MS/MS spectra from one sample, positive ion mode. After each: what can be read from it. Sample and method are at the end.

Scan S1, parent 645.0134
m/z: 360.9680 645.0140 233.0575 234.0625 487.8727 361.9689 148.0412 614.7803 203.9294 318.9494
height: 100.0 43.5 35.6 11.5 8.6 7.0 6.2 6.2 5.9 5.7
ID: Reads as inorganic or metal-containing ion. Estimated probability 0.65. Retention time: 46 s.

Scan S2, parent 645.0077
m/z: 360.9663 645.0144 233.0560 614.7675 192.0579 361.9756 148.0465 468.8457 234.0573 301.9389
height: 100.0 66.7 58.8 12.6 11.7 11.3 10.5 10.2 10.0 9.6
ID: Reads as inorganic or metal-containing ion. Estimated probability 0.65. Retention time: 49 s.

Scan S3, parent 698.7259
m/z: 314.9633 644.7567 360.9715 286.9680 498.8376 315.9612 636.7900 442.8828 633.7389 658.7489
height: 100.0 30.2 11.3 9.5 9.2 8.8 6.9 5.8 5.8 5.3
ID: Reads as inorganic or metal-containing ion. Estimated probability 0.65. Retention time: 49 s.

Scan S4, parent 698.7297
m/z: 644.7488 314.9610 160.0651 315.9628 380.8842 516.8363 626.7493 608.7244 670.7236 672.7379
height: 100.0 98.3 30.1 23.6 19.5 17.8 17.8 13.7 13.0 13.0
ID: Reads as inorganic or metal-containing ion. Estimated probability 0.65. Retention time: 51 s.

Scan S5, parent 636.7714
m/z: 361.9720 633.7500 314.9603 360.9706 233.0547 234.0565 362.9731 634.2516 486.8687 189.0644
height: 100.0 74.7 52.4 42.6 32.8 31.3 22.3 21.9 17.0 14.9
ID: Reads as inorganic or metal-containing ion. Estimated probability 0.65. Retention time: 56 s.

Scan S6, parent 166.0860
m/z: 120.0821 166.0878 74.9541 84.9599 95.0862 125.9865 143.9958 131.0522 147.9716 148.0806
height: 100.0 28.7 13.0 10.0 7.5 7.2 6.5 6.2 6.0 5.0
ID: Tentative composition C9H12NO2+. A better scan would help confirm this. Retention time: 58 s.

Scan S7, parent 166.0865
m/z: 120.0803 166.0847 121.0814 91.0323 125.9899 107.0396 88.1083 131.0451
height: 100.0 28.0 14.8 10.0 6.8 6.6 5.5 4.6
assignment: [C8H10N+ phenylalanine immonium] [C9H12NO2+ (precursor)] - - - - - -
ID: [M+H]+ of C9H11NO2, probably Phenylalanine, NC(Cc1ccccc1)C(=O)O. Class: Carboxylic acids and derivatives. A better scan would help confirm this. Estimated probability 0.85. Retention time: 59 s.
Chance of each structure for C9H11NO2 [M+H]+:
- Phenylalanine, NC(Cc1ccccc1)C(=O)O, p=0.85
- not listed, p=0.15

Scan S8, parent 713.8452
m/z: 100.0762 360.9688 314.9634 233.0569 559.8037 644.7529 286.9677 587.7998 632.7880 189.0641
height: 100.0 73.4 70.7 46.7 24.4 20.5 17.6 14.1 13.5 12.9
assignment: - - - - [C12H6BrCl2KNO13+ (C11H6O lost)] - - - - -
ID: Tentative composition C23H12BrCl2KNO14+. Estimated probability 0.55. Retention time: 61 s.

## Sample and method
Organism or sample type: Homo sapiens
Mass spectrometer: maXis
Study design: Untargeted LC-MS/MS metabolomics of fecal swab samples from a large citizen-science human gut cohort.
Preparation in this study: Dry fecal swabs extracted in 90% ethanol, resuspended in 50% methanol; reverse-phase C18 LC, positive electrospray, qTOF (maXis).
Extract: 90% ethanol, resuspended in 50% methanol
Material: feces
Clinical group: unhealthy (not otherwise specified)
Title: AmericanGut3K dataset
Tags: Fecal
Accession: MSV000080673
